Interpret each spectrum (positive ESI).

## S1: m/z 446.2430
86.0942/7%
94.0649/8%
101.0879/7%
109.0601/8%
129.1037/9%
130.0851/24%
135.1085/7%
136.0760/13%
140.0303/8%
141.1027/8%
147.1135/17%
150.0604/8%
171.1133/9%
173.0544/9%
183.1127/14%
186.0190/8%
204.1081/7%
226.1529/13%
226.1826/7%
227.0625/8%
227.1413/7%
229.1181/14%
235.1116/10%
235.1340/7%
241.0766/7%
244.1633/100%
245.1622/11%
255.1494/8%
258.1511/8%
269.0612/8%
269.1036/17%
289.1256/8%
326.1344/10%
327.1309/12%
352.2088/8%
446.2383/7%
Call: C19H36N5O5S+; most likely C19H35N5O5S as [M+H]+. No structure assigned. Class: Polypeptides. A better scan would help confirm this. Estimated probability 0.92. Retention time: 32 s.
Assigned peaks: 446.2383 = C19H36N5O5S+ precursor; 258.1511 = C13H24NO2S+; 244.1633 = C11H22N3O3+; 229.1181 = C10H17N2O4+; 227.1413 = C16H19O+; 227.0625 = C13H11N2S+; 226.1529 = C11H20N3O2+; 204.1081 = C6H14N5O3+; 183.1127 = C9H15N2O2+; 173.0544 = C6H9N2O4+; 171.1133 = C8H15N2O2+; 147.1135 = C6H15N2O2+; 141.1027 = C7H13N2O+; 136.0760 = C8H10NO+; 130.0851 = C6H12NO2+; 109.0601 = C2H9N2O3+; 94.0649 = C6H8N+
Candidates for C19H35N5O5S [M+H]+, with the chance of each: 0.19 CSCCC(N)C(=O)NC(C)C(=O)N1CCCC1C(=O)NC(CCCCN)C(=O)O (in silico); 0.81 something else

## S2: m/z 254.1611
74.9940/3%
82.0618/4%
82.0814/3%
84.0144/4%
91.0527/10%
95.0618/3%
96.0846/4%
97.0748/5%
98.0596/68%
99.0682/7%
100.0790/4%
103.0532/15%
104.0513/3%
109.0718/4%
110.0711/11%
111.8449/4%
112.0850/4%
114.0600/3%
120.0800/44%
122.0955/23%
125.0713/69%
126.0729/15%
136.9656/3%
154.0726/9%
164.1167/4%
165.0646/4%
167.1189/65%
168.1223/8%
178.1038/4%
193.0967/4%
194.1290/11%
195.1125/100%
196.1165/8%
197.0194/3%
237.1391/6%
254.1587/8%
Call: Tentatively Verpacamide A, NC(N)=NCCCC1NC(=O)C2CCCN2C1=O or a related isomer (C11H19N5O2, [M+H]+). Class: Carboxylic acids and derivatives. Estimated probability 0.63. Retention time: 44 s.
Assigned peaks: 254.1587 = C11H20N5O2+ precursor; 195.1125 = C10H15N2O2+ (CH5N3 lost); 194.1290 = C10H16N3O+ (CH4N2O lost); 193.0967 = C10H13N2O2+ (CH7N3 lost); 154.0726 = C5H8N5O+; 125.0713 = C6H9N2O+; 122.0955 = C8H12N+; 120.0800 = C8H10N+; 110.0711 = C5H8N3+; 103.0532 = C8H7+; 98.0596 = C5H8NO+; 97.0748 = C5H9N2+; 91.0527 = C7H7+
Candidates for C11H19N5O2 [M+H]+, with the chance of each: 0.63 Verpacamide A, NC(N)=NCCCC1NC(=O)C2CCCN2C1=O; 0.37 something else

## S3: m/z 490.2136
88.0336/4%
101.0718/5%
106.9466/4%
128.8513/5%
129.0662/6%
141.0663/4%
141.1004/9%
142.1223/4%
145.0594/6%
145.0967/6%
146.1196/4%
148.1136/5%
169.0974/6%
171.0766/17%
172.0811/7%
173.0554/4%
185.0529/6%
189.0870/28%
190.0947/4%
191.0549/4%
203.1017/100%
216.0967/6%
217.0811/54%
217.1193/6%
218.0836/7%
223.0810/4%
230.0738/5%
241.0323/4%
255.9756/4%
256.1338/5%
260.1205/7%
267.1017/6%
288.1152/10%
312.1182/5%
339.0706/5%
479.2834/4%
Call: Tentative composition C19H32N5O10+. Estimated probability 0.69. Retention time: 46 s.
Assigned peaks: 312.1182 = C13H18N3O6+; 288.1152 = C6H18N5O8+; 260.1205 = C5H18N5O7+; 256.1338 = C16H18NO2+; 217.1193 = C9H17N2O4+; 217.0811 = C8H13N2O5+; 216.0967 = C8H14N3O4+; 203.1017 = C8H15N2O4+; 189.0870 = C7H13N2O4+; 171.0766 = C7H11N2O3+; 169.0974 = C8H13N2O2+; 145.0967 = C6H13N2O2+; 145.0594 = C5H9N2O3+; 142.1223 = C8H16NO+; 141.0663 = C6H9N2O2+; 129.0662 = C5H9N2O2+; 101.0718 = C4H9N2O+

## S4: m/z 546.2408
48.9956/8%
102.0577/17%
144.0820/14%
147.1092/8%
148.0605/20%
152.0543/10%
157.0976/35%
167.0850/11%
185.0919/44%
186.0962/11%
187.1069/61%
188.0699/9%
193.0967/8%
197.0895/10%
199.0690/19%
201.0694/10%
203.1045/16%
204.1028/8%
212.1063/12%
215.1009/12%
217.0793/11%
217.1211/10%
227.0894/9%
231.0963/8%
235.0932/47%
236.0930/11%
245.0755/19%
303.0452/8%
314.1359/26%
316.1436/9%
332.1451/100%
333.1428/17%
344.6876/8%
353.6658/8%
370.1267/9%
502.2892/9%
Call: C22H36N5O11+; most likely C22H35N5O11 as [M+H]+. No structure assigned. A better scan would help confirm this. Estimated probability 0.80. Retention time: 158 s.
Assigned peaks: 370.1267 = C20H20NO6+; 333.1428 = C17H21N2O5+; 332.1451 = C13H22N3O7+; 316.1436 = C8H22N5O8+; 314.1359 = C13H20N3O6+; 303.0452 = C10H11N2O9+; 245.0755 = C9H13N2O6+; 236.0930 = C13H10N5+; 235.0932 = C8H15N2O6+; 231.0963 = C9H15N2O5+; 217.1211 = C14H17O2+; 215.1009 = C9H15N2O4+; 212.1063 = C14H14NO+; 204.1028 = C12H14NO2+; 193.0967 = C10H13N2O2+; 188.0699 = C11H10NO2+; 187.1069 = C8H15N2O3+; 185.0919 = C8H13N2O3+; 167.0850 = C13H11+; 157.0976 = C7H13N2O2+; 152.0543 = C4H10NO5+
Candidates for C22H35N5O11 [M+H]+, with the chance of each: 0.15 CC(C)C(NC(=O)C(N)CC(=O)O)C(=O)N1CCCC1C(=O)NC(CO)C(=O)NC(CCC(=O)O)C(=O)O (in silico); 0.85 something else

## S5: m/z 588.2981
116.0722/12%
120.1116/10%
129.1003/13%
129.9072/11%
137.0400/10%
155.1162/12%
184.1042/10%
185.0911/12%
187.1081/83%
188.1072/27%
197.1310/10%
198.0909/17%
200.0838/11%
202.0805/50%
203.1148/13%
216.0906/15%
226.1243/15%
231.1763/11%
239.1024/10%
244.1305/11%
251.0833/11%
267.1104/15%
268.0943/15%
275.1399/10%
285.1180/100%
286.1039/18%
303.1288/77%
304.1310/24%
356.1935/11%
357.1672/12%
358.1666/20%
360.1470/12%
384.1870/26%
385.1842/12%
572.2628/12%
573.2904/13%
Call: C24H42N7O10+; most likely C24H41N7O10 as [M+H]+. No structure assigned. Class: Carboxylic acids and derivatives. A better scan would help confirm this. Estimated probability 0.87. Retention time: 161 s.
Assigned peaks: 572.2628 = C23H38N7O10+ (CH4 lost); 360.1470 = C8H22N7O9+; 356.1935 = C15H26N5O5+; 202.0805 = C7H12N3O4+; 198.0909 = C13H12NO+; 197.1310 = C15H17+; 188.1072 = C12H14NO+; 187.1081 = C8H15N2O3+; 185.0911 = C8H13N2O3+

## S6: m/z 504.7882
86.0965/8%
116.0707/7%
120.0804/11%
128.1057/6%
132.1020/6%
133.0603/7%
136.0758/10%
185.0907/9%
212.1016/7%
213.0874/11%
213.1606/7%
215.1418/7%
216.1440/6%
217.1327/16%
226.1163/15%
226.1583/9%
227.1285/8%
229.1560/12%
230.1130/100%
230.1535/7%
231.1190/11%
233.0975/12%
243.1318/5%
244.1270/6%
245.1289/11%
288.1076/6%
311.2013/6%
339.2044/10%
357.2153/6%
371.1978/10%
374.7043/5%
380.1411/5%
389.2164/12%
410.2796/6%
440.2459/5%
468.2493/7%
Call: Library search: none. Formula: undetermined. By mass alone: 120.0804 C8H10N+, 116.0707 C5H10NO2+, 86.0965 C5H12N+. Retention time: 230 s.

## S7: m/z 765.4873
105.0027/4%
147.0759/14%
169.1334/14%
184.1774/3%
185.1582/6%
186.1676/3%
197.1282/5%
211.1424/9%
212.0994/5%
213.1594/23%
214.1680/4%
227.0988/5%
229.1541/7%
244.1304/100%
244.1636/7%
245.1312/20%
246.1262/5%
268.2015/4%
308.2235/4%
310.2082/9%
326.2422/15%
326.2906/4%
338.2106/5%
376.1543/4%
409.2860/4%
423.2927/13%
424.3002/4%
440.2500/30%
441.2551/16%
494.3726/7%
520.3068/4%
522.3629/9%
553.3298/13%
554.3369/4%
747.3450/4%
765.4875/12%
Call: C37H65N8O9+; most likely C37H64N8O9 as [M+H]+. No structure assigned. Estimated probability 0.73. Retention time: 231 s.
Assigned peaks: 765.4875 = C37H65N8O9+ precursor; 338.2106 = C22H28NO2+; 326.2422 = C17H32N3O3+; 310.2082 = C11H28N5O5+; 246.1262 = C18H16N+; 244.1636 = C11H22N3O3+; 229.1541 = C11H21N2O3+; 213.1594 = C11H21N2O2+; 197.1282 = C10H17N2O2+; 169.1334 = C9H17N2O+; 147.0759 = C5H11N2O3+

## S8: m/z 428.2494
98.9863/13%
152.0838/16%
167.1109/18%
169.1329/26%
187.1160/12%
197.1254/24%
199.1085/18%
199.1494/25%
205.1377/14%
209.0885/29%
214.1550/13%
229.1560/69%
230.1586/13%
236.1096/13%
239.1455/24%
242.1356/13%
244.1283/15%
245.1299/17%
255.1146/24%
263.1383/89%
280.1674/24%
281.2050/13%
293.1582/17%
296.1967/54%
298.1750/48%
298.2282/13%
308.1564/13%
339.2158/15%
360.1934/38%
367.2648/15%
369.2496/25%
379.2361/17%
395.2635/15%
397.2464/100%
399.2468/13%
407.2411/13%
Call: Tentative composition C19H34N5O6+. This spectrum alone may not be enough to confirm it. Estimated probability 0.66. Retention time: 250 s.
Assigned peaks: 369.2496 = C18H33N4O4+ (CHNO2 lost); 308.1564 = C10H22N5O6+; 298.1750 = C14H24N3O4+; 296.1967 = C15H26N3O3+; 293.1582 = C14H21N4O3+; 281.2050 = C12H29N2O5+; 263.1383 = C14H19N2O3+; 244.1283 = C10H18N3O4+; 242.1356 = C7H20N3O6+; 214.1550 = C10H20N3O2+; 199.1085 = C9H15N2O3+; 197.1254 = C5H17N4O4+; 169.1329 = C9H17N2O+

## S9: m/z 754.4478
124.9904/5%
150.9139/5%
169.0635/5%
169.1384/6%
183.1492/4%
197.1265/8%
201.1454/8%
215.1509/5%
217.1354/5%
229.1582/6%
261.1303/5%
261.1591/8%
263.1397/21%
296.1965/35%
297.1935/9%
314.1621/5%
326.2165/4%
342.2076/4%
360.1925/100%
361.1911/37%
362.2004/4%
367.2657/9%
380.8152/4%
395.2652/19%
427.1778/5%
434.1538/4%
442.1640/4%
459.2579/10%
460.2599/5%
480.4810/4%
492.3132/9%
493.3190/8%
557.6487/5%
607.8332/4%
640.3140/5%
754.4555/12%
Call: C39H60N7O8+; most likely C39H59N7O8 as [M+H]+. No structure assigned. Class: Polypeptides. Estimated probability 0.87. Retention time: 252 s.
Assigned peaks: 754.4555 = C39H60N7O8+ precursor; 442.1640 = C16H24N7O8+; 434.1538 = C20H24N3O8+; 427.1778 = C18H27N4O8+; 296.1965 = C15H26N3O3+; 263.1397 = C14H19N2O3+; 261.1591 = C15H21N2O2+; 229.1582 = C16H21O+; 201.1454 = C7H17N6O+; 183.1492 = C10H19N2O+; 169.0635 = C12H9O+
Candidates for C39H59N7O8 [M+H]+, with the chance of each: 0.19 CC(C)C(N)C(=O)N1CCCC1C(=O)NC(C(=O)NC(C(=O)N1CCCC1C(=O)N1CCCC1C(=O)NC(Cc1ccccc1)C(=O)O)C(C)C)C(C)C (in silico); 0.03 CC(C)C(NC(=O)C1CCCN1)C(=O)NC(C(=O)NC(C(=O)N1CCCC1C(=O)N1CCCC1C(=O)NC(Cc1ccccc1)C(=O)O)C(C)C)C(C)C (in silico); 0.78 something else

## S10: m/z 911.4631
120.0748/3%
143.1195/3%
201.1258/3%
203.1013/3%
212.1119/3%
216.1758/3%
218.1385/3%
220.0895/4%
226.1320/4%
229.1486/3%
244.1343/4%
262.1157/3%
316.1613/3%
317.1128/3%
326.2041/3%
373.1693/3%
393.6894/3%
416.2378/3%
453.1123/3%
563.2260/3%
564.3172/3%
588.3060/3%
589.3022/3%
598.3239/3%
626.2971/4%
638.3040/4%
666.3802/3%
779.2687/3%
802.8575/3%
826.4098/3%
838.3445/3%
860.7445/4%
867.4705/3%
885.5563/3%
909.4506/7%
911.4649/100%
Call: C46H64N8NaO10+; most likely C46H64N8O10 as [M+Na]+. No structure assigned. Class: Carboxylic acids and derivatives. Another ion of the same compound would help confirm this. Estimated probability 0.88. Retention time: 258 s.
Assigned peaks: 911.4649 = C46H64N8NaO10+ precursor; 867.4705 = C45H64N8NaO8+ (CO2 lost)

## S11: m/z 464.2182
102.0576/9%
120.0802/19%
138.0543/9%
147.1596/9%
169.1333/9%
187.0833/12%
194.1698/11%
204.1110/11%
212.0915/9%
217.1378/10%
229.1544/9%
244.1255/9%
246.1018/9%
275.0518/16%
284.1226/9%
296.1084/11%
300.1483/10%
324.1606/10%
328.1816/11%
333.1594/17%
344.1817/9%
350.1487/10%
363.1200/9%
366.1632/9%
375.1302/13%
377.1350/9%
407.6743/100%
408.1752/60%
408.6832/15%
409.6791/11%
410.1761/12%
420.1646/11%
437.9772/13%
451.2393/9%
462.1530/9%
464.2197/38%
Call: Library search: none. Formula: undetermined. By mass alone: 147.1596 C6H19N4+, 120.0802 C8H10N+. Retention time: 261 s.

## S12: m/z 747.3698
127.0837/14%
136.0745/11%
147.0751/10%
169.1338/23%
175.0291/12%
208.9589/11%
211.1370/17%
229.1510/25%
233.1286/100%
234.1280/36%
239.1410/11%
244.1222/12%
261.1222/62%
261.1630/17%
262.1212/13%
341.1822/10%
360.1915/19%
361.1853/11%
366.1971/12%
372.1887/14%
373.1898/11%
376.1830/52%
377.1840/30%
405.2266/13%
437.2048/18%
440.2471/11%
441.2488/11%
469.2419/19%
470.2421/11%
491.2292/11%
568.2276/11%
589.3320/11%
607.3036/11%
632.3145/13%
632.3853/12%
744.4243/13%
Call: C39H51N6O9+; most likely C39H50N6O9 as [M+H]+. No structure assigned. A better scan would help confirm this. Estimated probability 0.86. Retention time: 272 s.
Assigned peaks: 440.2471 = C20H34N5O6+; 377.1840 = C23H25N2O3+; 360.1915 = C19H26N3O4+; 262.1212 = C18H16NO+; 261.1630 = C20H21+; 261.1222 = C14H17N2O3+; 234.1280 = C17H16N+; 233.1286 = C13H17N2O2+; 169.1338 = C9H17N2O+; 147.0751 = C5H11N2O3+; 136.0745 = C8H10NO+

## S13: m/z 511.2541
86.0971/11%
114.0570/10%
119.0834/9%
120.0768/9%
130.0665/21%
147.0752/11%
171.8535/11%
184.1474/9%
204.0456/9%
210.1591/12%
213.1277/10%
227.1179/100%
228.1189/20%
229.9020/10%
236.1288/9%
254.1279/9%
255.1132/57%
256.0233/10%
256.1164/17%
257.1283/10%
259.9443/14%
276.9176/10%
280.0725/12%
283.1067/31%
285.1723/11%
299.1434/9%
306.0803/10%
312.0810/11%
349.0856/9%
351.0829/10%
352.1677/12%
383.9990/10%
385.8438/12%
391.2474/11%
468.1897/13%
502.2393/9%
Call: C27H35N4O6+; most likely C27H34N4O6 as [M+H]+. No structure assigned. A better scan would help confirm this. Estimated probability 0.89. Retention time: 281 s.
Assigned peaks: 352.1677 = C25H22NO+; 351.0829 = C20H15O6+; 299.1434 = C22H19O+; 283.1067 = C16H15N2O3+; 257.1283 = C15H17N2O2+; 255.1132 = C15H15N2O2+; 254.1279 = C15H16N3O+; 236.1288 = C13H18NO3+; 227.1179 = C14H15N2O+; 213.1277 = C15H17O+; 210.1591 = C11H20N3O+; 147.0752 = C5H11N2O3+; 120.0768 = C3H10N3O2+; 86.0971 = C5H12N+

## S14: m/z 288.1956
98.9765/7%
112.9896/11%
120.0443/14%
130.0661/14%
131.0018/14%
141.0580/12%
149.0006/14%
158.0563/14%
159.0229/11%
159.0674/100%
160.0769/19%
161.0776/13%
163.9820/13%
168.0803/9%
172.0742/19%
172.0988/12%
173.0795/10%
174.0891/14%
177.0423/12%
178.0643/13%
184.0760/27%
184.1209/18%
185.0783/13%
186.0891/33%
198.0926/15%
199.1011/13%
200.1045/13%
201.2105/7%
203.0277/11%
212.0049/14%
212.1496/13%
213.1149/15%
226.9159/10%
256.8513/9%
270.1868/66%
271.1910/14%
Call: Composition C18H26NO2+; not identified further. Some main peaks are unassigned, so the spectrum may be mixed. Retention time: 319 s.

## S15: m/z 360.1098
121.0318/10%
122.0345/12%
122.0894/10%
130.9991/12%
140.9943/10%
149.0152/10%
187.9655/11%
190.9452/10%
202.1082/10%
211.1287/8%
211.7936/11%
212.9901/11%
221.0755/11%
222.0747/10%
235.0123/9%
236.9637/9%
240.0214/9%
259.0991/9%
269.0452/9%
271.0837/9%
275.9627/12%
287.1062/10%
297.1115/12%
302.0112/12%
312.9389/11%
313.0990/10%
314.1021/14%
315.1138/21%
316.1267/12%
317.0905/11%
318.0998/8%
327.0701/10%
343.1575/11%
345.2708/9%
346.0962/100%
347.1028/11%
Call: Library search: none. Formula candidates: C18H19ClN3O3+, score 0.23. Neutral losses: CH2O2 to 314.1021. Retention time: 319 s.

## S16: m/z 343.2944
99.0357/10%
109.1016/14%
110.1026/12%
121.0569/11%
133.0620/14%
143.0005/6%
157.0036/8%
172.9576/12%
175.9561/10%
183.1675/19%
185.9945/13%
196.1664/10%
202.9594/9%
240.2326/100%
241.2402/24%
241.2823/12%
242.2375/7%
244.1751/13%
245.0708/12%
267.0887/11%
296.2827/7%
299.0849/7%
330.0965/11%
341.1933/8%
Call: Composition C19H39N2O3+; not identified further. Retention time: 329 s.

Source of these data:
Source: Pseudomonas aeruginosa
Instrument: maXis
Preparation in this study: Isolates grown on Todd Hewitt agar plates, extracted and analyzed by LC-MS on a maXis qTOF.
Run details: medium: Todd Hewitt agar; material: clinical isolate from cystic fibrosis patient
Data set: CF Strains Todd Hewitt Agar
Accession: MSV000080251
